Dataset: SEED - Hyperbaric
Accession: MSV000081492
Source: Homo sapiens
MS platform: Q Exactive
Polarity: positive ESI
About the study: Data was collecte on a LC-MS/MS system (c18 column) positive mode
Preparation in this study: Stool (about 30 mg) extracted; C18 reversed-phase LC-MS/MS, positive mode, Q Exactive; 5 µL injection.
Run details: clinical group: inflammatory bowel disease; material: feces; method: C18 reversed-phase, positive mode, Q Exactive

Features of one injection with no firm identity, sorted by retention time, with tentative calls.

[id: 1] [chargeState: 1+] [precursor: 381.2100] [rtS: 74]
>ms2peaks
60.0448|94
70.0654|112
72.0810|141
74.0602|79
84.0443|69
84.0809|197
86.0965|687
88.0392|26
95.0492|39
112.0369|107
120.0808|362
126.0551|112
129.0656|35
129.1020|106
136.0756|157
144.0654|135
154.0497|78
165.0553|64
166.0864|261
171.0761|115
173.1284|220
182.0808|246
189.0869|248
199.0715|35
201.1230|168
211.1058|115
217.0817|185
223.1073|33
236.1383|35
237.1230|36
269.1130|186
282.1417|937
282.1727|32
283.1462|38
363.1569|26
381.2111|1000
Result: C16H30N4NaO5+; most likely C16H30N4O5 as [M+Na]+. No structure assigned. Class: Polypeptides. Another ion of the same compound would help confirm this. (p = 0.85).
Annotated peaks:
- 381.2111 C16H30N4NaO5+ (precursor)
- 282.1417 C11H21N3NaO4+ (C5H9NO lost)
- 269.1130 C12H17N2O5+
- 217.0817 C8H13N2O5+
- 211.1058 C8H16N2NaO3+
- 201.1230 C9H17N2O3+
- 189.0869 C7H13N2O4+
- 182.0808 C9H12NO3+
- 173.1284 C8H17N2O2+
- 171.0761 C7H11N2O3+
- 166.0864 C9H12NO2+
- 165.0553 C9H9O3+
- 154.0497 C7H8NO3+
- 144.0654 C6H10NO3+
- 136.0756 C8H10NO+
- 129.1020 C6H13N2O+
- 126.0551 C6H8NO2+
- 120.0808 C8H10N+
- 112.0369 C3H7NNaO2+
- 95.0492 C6H7O+
- 86.0965 C5H12N+
- 84.0809 C5H10N+
- 84.0443 C4H6NO+
- 74.0602 C3H8NO+
- 72.0810 C4H10N+
- 70.0654 C4H8N+
- 60.0448 C2H6NO+

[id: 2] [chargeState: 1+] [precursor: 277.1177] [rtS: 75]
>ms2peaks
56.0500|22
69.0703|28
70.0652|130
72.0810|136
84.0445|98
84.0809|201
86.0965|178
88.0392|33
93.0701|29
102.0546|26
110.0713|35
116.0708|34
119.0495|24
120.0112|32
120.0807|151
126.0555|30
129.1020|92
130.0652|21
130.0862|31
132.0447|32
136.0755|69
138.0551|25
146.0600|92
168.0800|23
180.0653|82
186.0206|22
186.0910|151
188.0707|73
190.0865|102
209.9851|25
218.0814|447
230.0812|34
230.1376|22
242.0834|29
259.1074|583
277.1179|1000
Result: The ion is C14H17N2O4+. This scan alone may not settle the call. (p = 0.95).
Annotated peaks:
- 277.1179 C14H17N2O4+ (precursor)
- 259.1074 C14H15N2O3+ (H2O lost)
- 230.0812 C13H12NO3+ (CH5NO lost)
- 218.0814 C12H12NO3+ (C2H5NO lost)
- 190.0865 C11H12NO2+ (C3H5NO2 lost)
- 188.0707 C11H10NO2+ (C3H7NO2 lost)
- 186.0910 C12H12NO+ (C2H5NO3 lost)
- 180.0653 C9H10NO3+ (C5H7NO lost)
- 168.0800 C12H10N+
- 146.0600 C9H8NO+
- 138.0551 C7H8NO2+
- 136.0755 C8H10NO+
- 132.0447 C8H6NO+
- 130.0862 C6H12NO2+
- 129.1020 C6H13N2O+
- 126.0555 C6H8NO2+
- 120.0807 C8H10N+
- 119.0495 C8H7O+
- 116.0708 C5H10NO2+
- 102.0546 C4H8NO2+
- 93.0701 C7H9+
- 88.0392 C3H6NO2+
- 86.0965 C5H12N+
- 84.0809 C5H10N+
- 84.0445 C4H6NO+
- 72.0810 C4H10N+
- 70.0652 C4H8N+
- 69.0703 C5H9+

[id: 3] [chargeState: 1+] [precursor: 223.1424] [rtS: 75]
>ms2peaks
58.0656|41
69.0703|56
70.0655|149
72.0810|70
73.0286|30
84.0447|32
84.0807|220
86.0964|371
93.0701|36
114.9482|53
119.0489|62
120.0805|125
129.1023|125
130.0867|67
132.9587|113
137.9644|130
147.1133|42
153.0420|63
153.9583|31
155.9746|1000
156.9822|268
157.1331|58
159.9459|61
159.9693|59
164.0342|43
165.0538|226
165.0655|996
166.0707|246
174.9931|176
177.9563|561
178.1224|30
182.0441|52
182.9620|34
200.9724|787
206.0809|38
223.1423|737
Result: Tentative composition C10H20N2NaO2+. Another ion of the same compound would help confirm this. Much of the strong signal is not assigned to this ion.

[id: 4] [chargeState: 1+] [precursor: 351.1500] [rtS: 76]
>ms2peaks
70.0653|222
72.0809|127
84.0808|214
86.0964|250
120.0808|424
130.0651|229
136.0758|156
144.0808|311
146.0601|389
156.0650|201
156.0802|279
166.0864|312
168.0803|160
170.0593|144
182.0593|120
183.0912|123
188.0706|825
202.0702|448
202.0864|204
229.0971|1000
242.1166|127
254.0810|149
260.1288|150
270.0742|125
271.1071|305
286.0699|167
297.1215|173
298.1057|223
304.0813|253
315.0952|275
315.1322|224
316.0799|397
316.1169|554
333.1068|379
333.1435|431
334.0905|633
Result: Fragments with one fitting formula: 144.0808 C10H10N+, 136.0758 C8H10NO+, 130.0651 C9H8N+, 120.0808 C8H10N+, 86.0964 C5H12N+, 84.0808 C5H10N+, 72.0809 C4H10N+, 70.0653 C4H8N+. Often a marker: 136.0758 (tyrosine immonium), 130.0651 (indole methylene), 120.0808 (phenylalanine immonium); isomers are possible.

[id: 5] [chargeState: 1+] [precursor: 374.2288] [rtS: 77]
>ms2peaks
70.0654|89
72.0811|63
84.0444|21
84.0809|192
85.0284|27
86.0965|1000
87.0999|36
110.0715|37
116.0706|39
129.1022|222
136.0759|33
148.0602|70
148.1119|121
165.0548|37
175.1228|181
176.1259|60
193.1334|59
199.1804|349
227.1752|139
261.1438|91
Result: Tentatively Ile-Ile-Glu, CCC(C)C(N)C(=O)NC(C(=O)NC(CCC(=O)O)C(=O)O)C(C)CC or a related isomer (C17H31N3O6, [M+H]+). (p = 0.51).
Annotated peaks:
- 261.1438 C11H21N2O5+
- 227.1752 C12H23N2O2+
- 199.1804 C11H23N2O+
- 193.1334 C11H17N2O+
- 175.1228 C11H15N2+
- 148.1119 C10H14N+
- 148.0602 C5H10NO4+
- 129.1022 C6H13N2O+
- 86.0965 C5H12N+
- 84.0809 C5H10N+
- 72.0811 C4H10N+
- 70.0654 C4H8N+
Candidates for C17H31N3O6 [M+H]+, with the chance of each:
- Ile-Ile-Glu, CCC(C)C(N)C(=O)NC(C(=O)NC(CCC(=O)O)C(=O)O)C(C)CC: 0.16
- Leu-Leu-Glu, CC(C)CC(N)C(=O)NC(CC(C)C)C(=O)NC(CCC(=O)O)C(=O)O: 0.10
- Ile-Leu-Glu, CCC(C)C(N)C(=O)NC(CC(C)C)C(=O)NC(CCC(=O)O)C(=O)O: 0.07
- Leu-Ile-Glu, CCC(C)C(NC(=O)C(N)CC(C)C)C(=O)NC(CCC(=O)O)C(=O)O: 0.05
- not listed: 0.62

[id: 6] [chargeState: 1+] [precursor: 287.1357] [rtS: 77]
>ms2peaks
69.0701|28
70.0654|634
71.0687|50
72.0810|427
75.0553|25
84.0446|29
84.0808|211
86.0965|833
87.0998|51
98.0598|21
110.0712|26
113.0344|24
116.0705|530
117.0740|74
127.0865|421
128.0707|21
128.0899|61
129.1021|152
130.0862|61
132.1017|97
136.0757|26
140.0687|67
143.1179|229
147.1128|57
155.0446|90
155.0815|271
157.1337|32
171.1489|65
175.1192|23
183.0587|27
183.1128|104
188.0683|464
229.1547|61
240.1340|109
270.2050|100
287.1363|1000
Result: Tentative composition C11H19N4O5+. The call may need more than this one scan. (p = 0.56).
Annotated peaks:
- 287.1363 C11H19N4O5+ (precursor)
- 183.1128 C9H15N2O2+
- 171.1489 C9H19N2O+
- 155.0815 C7H11N2O2+
- 155.0446 C6H7N2O3+
- 147.1128 C6H15N2O2+
- 143.1179 C7H15N2O+
- 132.1017 C6H14NO2+
- 130.0862 C6H12NO2+
- 129.1021 C6H13N2O+
- 127.0865 C6H11N2O+
- 116.0705 C5H10NO2+
- 86.0965 C5H12N+
- 84.0808 C5H10N+
- 72.0810 C4H10N+
- 70.0654 C4H8N+

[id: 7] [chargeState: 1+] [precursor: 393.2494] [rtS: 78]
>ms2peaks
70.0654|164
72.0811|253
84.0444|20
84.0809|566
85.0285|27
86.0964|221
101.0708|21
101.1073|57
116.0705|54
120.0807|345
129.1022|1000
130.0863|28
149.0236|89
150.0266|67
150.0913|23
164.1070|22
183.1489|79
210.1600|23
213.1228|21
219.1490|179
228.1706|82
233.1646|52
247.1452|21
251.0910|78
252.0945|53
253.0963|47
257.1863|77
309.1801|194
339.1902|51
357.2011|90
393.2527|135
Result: Likely Val-Lys-Phe, CC(C)C(N)C(=O)NC(CCCCN)C(=O)NC(Cc1ccccc1)C(=O)O or a close isomer (C20H32N4O4, [M+H]+). (p = 0.72).
Annotated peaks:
- 393.2527 C20H33N4O4+ (precursor)
- 309.1801 C16H25N2O4+ (C4H8N2 lost)
- 257.1863 C13H25N2O3+
- 233.1646 C14H21N2O+
- 228.1706 C11H22N3O2+
- 219.1490 C13H19N2O+
- 183.1489 C10H19N2O+
- 149.0236 C8H5O3+
- 129.1022 C6H13N2O+
- 120.0807 C8H10N+
- 116.0705 C5H10NO2+
- 101.1073 C5H13N2+
- 86.0964 C5H12N+
- 84.0809 C5H10N+
- 72.0811 C4H10N+
- 70.0654 C4H8N+
Candidates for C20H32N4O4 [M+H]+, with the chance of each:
- Val-Lys-Phe, CC(C)C(N)C(=O)NC(CCCCN)C(=O)NC(Cc1ccccc1)C(=O)O: 0.72
- not listed: 0.28

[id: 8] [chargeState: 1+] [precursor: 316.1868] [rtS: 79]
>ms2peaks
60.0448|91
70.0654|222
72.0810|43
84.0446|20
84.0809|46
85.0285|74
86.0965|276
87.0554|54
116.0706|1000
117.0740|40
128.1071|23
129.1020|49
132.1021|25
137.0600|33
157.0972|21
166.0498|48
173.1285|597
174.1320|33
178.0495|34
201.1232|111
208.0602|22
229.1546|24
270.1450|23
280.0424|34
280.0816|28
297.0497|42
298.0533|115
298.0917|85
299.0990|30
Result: C14H26N3O5+; most likely C14H25N3O5 as [M+H]+. No structure assigned. (p = 0.97).
Annotated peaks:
- 201.1232 C9H17N2O3+
- 173.1285 C8H17N2O2+
- 166.0498 C8H8NO3+
- 129.1020 C6H13N2O+
- 116.0706 C5H10NO2+
- 87.0554 C3H7N2O+
- 86.0965 C5H12N+
- 85.0285 C4H5O2+
- 84.0809 C5H10N+
- 72.0810 C4H10N+
- 70.0654 C4H8N+
- 60.0448 C2H6NO+
Candidates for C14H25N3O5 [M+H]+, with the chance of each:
- Ser-Ile-Pro, CCC(C)C(NC(=O)C(N)CO)C(=O)N1CCCC1C(=O)O: 0.22
- Ser-Leu-Pro, CC(C)CC(NC(=O)C(N)CO)C(=O)N1CCCC1C(=O)O: 0.17
- not listed: 0.61

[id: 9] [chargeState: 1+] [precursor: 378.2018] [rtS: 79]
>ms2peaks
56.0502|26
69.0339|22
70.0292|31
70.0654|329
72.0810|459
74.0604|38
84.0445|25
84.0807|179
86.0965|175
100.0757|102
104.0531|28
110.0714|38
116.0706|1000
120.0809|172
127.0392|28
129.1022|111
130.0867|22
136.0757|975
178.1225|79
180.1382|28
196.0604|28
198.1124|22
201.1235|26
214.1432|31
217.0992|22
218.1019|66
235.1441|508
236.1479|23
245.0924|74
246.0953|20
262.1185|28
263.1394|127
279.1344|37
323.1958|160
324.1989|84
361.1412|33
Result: Tentatively Val-Tyr-Pro, CC(C)C(N)C(=O)NC(Cc1ccc(O)cc1)C(=O)N1CCCC1C(=O)O or a related isomer (C19H27N3O5, [M+H]+). (p = 0.52).
Annotated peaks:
- 323.1958 C17H27N2O4+ (C2HNO lost)
- 263.1394 C14H19N2O3+
- 245.0924 C13H13N2O3+
- 235.1441 C13H19N2O2+
- 218.1019 C9H16NO5+
- 178.1225 C11H16NO+
- 136.0757 C8H10NO+
- 129.1022 C6H13N2O+
- 120.0809 C8H10N+
- 116.0706 C5H10NO2+
- 100.0757 C5H10NO+
- 86.0965 C5H12N+
- 84.0807 C5H10N+
- 72.0810 C4H10N+
- 70.0654 C4H8N+
Candidates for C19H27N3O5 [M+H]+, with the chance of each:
- Val-Tyr-Pro, CC(C)C(N)C(=O)NC(Cc1ccc(O)cc1)C(=O)N1CCCC1C(=O)O: 0.24
- Tyr-Val-Pro, CC(C)C(NC(=O)C(N)Cc1ccc(O)cc1)C(=O)N1CCCC1C(=O)O: 0.21
- not listed: 0.55

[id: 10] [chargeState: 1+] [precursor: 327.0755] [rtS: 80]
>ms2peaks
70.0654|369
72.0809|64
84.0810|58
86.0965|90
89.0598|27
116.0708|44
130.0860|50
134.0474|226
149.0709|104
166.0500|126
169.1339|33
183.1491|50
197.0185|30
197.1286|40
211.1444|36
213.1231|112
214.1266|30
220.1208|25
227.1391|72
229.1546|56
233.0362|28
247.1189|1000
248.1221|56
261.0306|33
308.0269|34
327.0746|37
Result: Losses from the precursor: SO3 to 247.1189. Fragments with one fitting formula: 86.0965 C5H12N+, 84.0810 C5H10N+, 72.0809 C4H10N+, 70.0654 C4H8N+. Often a marker: 70.0654 (proline immonium); isomers are possible. Candidate ion formulas, none certain: C12H15N4O5S+ (score 0.35, explains 64%).

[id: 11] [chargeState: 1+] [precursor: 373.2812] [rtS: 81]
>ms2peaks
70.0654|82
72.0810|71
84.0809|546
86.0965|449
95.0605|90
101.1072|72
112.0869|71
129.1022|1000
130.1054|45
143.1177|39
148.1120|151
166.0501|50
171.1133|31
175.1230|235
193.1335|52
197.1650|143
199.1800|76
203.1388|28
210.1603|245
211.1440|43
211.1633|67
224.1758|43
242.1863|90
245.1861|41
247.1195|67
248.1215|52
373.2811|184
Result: C18H37N4O4+; most likely C18H36N4O4 as [M+H]+. No structure assigned. Class: Polypeptides. (p = 0.95).
Annotated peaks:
- 373.2811 C18H37N4O4+ (precursor)
- 245.1861 C12H25N2O3+
- 242.1863 C12H24N3O2+
- 224.1758 C12H22N3O+
- 211.1440 C11H19N2O2+
- 210.1603 C11H20N3O+
- 199.1800 C11H23N2O+
- 197.1650 C11H21N2O+
- 193.1335 C11H17N2O+
- 175.1230 C11H15N2+
- 166.0501 C8H8NO3+
- 148.1120 C10H14N+
- 129.1022 C6H13N2O+
- 112.0869 C5H10N3+
- 101.1072 C5H13N2+
- 95.0605 C5H7N2+
- 86.0965 C5H12N+
- 84.0809 C5H10N+
- 72.0810 C4H10N+
- 70.0654 C4H8N+
Candidates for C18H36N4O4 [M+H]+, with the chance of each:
- Lys-Leu-Leu, CC(C)CC(NC(=O)C(CC(C)C)NC(=O)C(N)CCCCN)C(=O)O: 0.08
- Lys-Leu-Ile, CCC(C)C(NC(=O)C(CC(C)C)NC(=O)C(N)CCCCN)C(=O)O: 0.04
- Lys-Ile-Leu, CCC(C)C(NC(=O)C(N)CCCCN)C(=O)NC(CC(C)C)C(=O)O: 0.04
- Lys-Ile-Ile, CCC(C)C(NC(=O)C(NC(=O)C(N)CCCCN)C(C)CC)C(=O)O: 0.04
- not listed: 0.80

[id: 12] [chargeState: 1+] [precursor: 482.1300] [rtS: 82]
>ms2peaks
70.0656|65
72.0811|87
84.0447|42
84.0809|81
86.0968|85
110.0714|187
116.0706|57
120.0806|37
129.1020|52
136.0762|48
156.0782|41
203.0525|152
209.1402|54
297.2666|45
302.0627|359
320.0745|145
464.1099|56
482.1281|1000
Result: Fragments with one fitting formula: 136.0762 C8H10NO+, 129.1020 C6H13N2O+, 120.0806 C8H10N+, 116.0706 C5H10NO2+, 110.0714 C5H8N3+, 86.0968 C5H12N+, 84.0809 C5H10N+, 84.0447 C4H6NO+, 72.0811 C4H10N+, 70.0656 C4H8N+. Often a marker: 110.0714 (histidine immonium), 86.0968 (leucine or isoleucine immonium), 84.0809 (lysine or pipecolate immonium); isomers are possible.

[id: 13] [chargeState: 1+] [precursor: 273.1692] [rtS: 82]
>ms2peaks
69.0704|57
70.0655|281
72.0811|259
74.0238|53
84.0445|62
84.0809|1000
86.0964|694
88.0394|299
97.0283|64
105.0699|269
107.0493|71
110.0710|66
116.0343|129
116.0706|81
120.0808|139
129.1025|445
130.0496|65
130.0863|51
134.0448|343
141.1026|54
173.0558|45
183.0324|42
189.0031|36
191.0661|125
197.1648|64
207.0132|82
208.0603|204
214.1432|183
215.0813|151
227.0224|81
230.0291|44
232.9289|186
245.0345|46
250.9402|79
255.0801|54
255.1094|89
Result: Fragments with one fitting formula: 141.1026 C7H13N2O+, 129.1025 C6H13N2O+, 120.0808 C8H10N+, 110.0710 C5H8N3+, 105.0699 C8H9+, 97.0283 C5H5O2+, 86.0964 C5H12N+, 84.0809 C5H10N+, 84.0445 C4H6NO+, 72.0811 C4H10N+, 70.0655 C4H8N+, 69.0704 C5H9+. Often a marker: 86.0964 (leucine or isoleucine immonium), 84.0809 (lysine or pipecolate immonium), 70.0655 (proline immonium); isomers are possible.

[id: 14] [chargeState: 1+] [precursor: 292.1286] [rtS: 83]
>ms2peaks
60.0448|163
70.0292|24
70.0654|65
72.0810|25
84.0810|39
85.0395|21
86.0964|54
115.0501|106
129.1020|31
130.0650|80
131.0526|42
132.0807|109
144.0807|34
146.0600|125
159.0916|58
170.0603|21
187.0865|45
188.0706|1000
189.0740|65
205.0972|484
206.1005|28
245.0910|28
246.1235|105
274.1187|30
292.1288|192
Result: Likely NC(CO)C(=O)NC(Cc1c[nH]c2ccccc12)C(=O)O or a close isomer (C14H17N3O4, [M+H]+). Class: Carboxylic acids and derivatives. (p = 0.73).
Annotated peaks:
- 292.1288 C14H18N3O4+ (precursor)
- 246.1235 C13H16N3O2+ (CH2O2 lost)
- 205.0972 C11H13N2O2+ (C3H5NO2 lost)
- 188.0706 C11H10NO2+
- 187.0865 C11H11N2O+
- 159.0916 C10H11N2+
- 146.0600 C9H8NO+
- 132.0807 C9H10N+
- 130.0650 C9H8N+
- 115.0501 C4H7N2O2+
- 86.0964 C5H12N+
- 70.0654 C4H8N+
- 60.0448 C2H6NO+
Candidates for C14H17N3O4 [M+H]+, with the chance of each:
- NC(CO)C(=O)NC(Cc1c[nH]c2ccccc12)C(=O)O: 0.73
- not listed: 0.27

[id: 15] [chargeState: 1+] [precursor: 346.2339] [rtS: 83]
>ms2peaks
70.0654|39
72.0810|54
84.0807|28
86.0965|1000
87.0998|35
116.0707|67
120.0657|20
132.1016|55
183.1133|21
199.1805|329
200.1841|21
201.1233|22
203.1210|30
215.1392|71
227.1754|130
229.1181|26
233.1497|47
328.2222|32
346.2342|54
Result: Tentatively Leu-Leu-Thr, CC(C)CC(N)C(=O)NC(CC(C)C)C(=O)NC(C(=O)O)C(C)O or a related isomer (C16H31N3O5, [M+H]+). (p = 0.50).
Annotated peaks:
- 346.2342 C16H32N3O5+ (precursor)
- 233.1497 C10H21N2O4+
- 227.1754 C12H23N2O2+
- 215.1392 C10H19N2O3+
- 199.1805 C11H23N2O+
- 132.1016 C6H14NO2+
- 116.0707 C5H10NO2+
- 86.0965 C5H12N+
- 72.0810 C4H10N+

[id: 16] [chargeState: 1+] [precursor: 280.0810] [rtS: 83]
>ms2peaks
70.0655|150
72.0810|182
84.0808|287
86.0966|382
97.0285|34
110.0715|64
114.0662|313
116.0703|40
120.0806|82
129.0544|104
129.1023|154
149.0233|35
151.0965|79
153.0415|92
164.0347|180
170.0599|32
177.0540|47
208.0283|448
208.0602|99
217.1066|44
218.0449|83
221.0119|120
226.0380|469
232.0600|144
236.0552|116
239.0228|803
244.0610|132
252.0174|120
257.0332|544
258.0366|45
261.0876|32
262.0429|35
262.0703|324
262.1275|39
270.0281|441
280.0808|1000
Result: The ion is C13H14NO6+. Possibly formed in the source.
